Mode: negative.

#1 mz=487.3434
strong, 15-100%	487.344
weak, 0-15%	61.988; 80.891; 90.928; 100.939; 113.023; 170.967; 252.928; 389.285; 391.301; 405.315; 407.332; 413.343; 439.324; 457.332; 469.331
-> Mass differences fit CH2O to 457.332, C2H2O3 to 413.343. The ion is C30H47O5-. Estimated probability 1.00. Energy setting: 27.5.

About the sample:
Source given for the study: Clematis chinensis
Mass spectrometer: Q Exactive
Dataset: Reference metabolome of Clematis chinensis, several tissues, redundant spectra removed
